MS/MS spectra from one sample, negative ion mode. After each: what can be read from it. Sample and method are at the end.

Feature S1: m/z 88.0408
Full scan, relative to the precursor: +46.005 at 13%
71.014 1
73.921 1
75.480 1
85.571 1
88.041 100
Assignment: Best ion formula, uncertain: C3H6NO2-. Elutes at 244 s. Collision energy 40.

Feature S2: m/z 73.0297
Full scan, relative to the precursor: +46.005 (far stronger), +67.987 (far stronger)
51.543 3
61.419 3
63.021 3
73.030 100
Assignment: Best ion formula, uncertain: C3H5O2-. May be an in-source fragment. Elutes at 246 s. Collision energy 40.

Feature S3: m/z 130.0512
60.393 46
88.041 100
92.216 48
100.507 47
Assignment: Composition C5H8NO3-; not identified further. A better scan would help confirm this. The spectrum may be mixed. Elutes at 245 s. Collision energy 40.

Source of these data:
Species: Mus musculus
Acquired on: Thermo Q Exactive Plus Orbitrap
Study design: Bone marrow-derived macrophages from wild-type and ApoE-knockout mice were profiled by HILIC LC-MS metabolomics to test how ApoE affects mitochondrial and central carbon metabolism. Wild-type cells were also stimulated with IL-4.
Treatment: untreated
Genotype: wild type
Material: bone marrow-derived macrophages
Run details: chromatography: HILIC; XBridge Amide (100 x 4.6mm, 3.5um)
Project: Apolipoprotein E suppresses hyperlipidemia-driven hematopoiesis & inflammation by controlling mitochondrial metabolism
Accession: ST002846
